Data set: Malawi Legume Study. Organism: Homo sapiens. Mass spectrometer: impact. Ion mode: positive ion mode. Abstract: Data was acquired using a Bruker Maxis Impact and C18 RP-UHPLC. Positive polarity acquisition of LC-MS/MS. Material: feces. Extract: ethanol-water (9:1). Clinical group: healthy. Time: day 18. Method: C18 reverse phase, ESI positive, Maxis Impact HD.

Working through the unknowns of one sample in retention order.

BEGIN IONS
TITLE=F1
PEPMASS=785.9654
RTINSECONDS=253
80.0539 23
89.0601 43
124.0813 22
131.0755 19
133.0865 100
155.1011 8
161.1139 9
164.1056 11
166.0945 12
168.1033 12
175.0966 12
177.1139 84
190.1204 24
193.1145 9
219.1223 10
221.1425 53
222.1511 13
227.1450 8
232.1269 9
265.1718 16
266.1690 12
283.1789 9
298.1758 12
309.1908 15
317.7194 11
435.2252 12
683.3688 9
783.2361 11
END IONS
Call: Small ions: 168.1033 C9H14NO2+, 89.0601 C4H9O2+. Possible markers: 89.0601 (polyethylene glycol unit).

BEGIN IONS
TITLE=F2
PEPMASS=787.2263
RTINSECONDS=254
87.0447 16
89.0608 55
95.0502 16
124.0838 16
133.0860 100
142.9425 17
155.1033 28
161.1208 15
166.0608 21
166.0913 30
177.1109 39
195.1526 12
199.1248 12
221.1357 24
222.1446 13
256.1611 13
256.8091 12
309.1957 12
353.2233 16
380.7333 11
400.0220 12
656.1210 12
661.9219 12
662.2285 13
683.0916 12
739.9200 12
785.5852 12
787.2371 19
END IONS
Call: Small ions: 95.0502 C6H7O+, 89.0608 C4H9O2+, 87.0447 C4H7O2+. Possible markers: 89.0608 (polyethylene glycol unit).

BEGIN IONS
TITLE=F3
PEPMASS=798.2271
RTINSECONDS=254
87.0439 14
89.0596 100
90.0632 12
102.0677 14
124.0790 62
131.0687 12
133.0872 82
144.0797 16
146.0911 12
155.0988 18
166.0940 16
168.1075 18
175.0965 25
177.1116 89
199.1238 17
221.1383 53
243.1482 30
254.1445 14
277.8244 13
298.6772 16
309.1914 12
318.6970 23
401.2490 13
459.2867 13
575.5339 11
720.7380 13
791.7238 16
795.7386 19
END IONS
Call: Small ions: 89.0596 C4H9O2+, 87.0439 C4H7O2+. Possible markers: 89.0596 (polyethylene glycol unit).

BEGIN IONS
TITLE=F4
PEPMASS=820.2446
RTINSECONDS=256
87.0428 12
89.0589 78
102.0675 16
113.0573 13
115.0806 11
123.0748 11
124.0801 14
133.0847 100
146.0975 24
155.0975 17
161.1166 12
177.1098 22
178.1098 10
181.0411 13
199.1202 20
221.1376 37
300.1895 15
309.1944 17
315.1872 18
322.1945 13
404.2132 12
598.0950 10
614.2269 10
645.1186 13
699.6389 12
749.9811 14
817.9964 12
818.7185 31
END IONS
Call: Small ions: 146.0975 C10H12N+, 89.0589 C4H9O2+. Possible markers: 89.0589 (polyethylene glycol unit).

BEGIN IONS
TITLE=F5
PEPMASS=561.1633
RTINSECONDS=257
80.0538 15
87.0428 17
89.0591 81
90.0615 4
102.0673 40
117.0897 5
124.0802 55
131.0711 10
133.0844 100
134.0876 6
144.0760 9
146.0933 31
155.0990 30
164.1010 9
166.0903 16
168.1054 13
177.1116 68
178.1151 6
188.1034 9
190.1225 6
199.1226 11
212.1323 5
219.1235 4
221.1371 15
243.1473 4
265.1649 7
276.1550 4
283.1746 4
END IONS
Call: Small ions: 144.0760 C5H10N3O2+, 89.0591 C4H9O2+. Possible markers: 89.0591 (polyethylene glycol unit).

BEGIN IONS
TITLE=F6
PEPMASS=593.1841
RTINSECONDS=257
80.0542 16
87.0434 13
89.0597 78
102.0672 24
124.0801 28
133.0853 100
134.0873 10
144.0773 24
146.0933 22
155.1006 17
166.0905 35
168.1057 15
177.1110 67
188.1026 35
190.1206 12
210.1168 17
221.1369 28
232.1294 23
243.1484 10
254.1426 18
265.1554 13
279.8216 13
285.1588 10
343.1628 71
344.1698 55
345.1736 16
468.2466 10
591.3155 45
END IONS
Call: Small ions: 89.0597 C4H9O2+, 87.0434 C4H7O2+. Possible markers: 89.0597 (polyethylene glycol unit).

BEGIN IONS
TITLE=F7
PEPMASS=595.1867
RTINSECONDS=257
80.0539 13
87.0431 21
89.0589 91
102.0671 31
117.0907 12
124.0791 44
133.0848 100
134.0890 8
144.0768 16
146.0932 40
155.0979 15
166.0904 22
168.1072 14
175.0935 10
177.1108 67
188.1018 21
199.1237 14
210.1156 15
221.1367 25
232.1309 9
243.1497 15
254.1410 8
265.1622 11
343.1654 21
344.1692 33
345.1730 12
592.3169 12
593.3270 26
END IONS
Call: Small ions: 89.0589 C4H9O2+, 87.0431 C4H7O2+. Possible markers: 89.0589 (polyethylene glycol unit).

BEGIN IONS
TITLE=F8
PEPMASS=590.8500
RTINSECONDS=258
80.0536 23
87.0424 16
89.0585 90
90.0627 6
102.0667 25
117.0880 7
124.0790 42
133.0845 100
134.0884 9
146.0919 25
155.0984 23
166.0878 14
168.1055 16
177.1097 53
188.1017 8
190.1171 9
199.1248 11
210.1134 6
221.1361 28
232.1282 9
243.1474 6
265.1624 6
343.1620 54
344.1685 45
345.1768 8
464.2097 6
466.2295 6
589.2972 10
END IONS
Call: Small ions: 146.0919 C5H12N3O2+, 89.0585 C4H9O2+. Possible markers: 89.0585 (polyethylene glycol unit).

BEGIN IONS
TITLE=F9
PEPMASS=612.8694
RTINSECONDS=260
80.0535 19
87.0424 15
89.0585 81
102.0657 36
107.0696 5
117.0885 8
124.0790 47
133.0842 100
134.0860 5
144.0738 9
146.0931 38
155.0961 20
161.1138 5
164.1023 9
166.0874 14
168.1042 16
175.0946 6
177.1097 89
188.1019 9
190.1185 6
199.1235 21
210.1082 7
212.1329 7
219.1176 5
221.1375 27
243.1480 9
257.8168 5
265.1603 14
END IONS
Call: Small ions: 107.0696 C4H11O3+, 89.0585 C4H9O2+. Possible markers: 89.0585 (polyethylene glycol unit).

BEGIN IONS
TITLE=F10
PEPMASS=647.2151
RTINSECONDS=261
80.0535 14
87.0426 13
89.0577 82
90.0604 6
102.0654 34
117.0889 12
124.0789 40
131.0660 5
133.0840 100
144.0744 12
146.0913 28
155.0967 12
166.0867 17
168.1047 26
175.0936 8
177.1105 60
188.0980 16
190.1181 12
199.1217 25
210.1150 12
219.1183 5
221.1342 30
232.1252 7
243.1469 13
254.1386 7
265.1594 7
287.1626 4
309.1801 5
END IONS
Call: Small ions: 146.0913 C5H12N3O2+, 102.0654 C3H8N3O+.

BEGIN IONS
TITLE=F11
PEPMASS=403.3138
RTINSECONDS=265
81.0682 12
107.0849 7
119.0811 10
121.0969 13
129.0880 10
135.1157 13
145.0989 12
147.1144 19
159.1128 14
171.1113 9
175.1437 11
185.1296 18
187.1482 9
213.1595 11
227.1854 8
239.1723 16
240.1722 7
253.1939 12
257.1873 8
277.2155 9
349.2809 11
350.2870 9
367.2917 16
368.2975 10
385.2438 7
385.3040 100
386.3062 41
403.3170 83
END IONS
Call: Best ion formula, uncertain: C21H43N2O5+. This scan alone may not settle the call.
Annotated peaks: 403.3170: C21H43N2O5+ (precursor) | 385.3040: C21H41N2O4+ (H2O lost) | 277.2155: C18H29O2+ | 257.1873: C13H25N2O3+ | 213.1595: C11H21N2O2+ | 187.1482: C14H19+ | 185.1296: C9H17N2O2+ | 175.1437: C8H19N2O2+ | 159.1128: C7H15N2O2+ | 135.1157: C10H15+ | 121.0969: C4H13N2O2+ | 119.0811: C4H11N2O2+ | 107.0849: C8H11+

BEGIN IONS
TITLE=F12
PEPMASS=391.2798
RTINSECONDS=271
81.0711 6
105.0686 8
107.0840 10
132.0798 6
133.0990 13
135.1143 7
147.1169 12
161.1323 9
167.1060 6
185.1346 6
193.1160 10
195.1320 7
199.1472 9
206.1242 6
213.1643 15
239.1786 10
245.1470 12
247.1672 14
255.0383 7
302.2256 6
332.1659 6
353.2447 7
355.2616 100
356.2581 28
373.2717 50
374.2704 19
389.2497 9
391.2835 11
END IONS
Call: Best ion formula, uncertain: C22H40NaO4+. This scan alone may not settle the call.
Annotated peaks: 391.2835: C22H40NaO4+ (precursor) | 373.2717: C22H38NaO3+ (H2O lost) | 247.1672: C14H24NaO2+ | 213.1643: C16H21+ | 167.1060: C10H15O2+ | 161.1323: C12H17+ | 147.1169: C11H15+ | 81.0711: C6H9+

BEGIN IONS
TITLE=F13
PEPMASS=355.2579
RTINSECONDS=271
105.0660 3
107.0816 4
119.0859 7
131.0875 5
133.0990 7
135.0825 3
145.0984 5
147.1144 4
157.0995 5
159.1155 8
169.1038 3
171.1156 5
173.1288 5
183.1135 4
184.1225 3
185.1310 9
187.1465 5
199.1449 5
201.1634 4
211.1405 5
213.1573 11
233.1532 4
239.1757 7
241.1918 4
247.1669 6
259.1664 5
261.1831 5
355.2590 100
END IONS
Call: Small ions: 119.0859 C9H11+.

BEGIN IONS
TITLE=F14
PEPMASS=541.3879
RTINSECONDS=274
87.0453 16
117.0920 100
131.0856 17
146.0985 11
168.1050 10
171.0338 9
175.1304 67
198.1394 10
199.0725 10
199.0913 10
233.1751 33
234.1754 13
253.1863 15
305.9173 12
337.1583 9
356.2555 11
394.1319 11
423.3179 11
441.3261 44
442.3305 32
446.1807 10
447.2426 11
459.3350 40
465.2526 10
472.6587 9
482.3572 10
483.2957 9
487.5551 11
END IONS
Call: Small ions: 131.0856 C10H11+, 117.0920 C6H13O2+, 87.0453 C4H7O2+.

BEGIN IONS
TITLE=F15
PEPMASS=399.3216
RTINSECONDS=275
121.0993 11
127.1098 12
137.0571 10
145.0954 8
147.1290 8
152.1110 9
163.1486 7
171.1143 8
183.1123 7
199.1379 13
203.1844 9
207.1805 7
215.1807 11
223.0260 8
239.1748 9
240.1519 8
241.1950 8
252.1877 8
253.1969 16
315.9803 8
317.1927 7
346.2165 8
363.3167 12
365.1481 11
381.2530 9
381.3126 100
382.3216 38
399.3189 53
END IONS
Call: Best ion formula, uncertain: C22H43N2O4+.
Annotated peaks: 399.3189: C22H43N2O4+ (precursor) | 381.3126: C22H41N2O3+ (H2O lost) | 253.1969: C19H25+ | 239.1748: C13H23N2O2+ | 215.1807: C16H23+ | 183.1123: C9H15N2O2+ | 163.1486: C12H19+
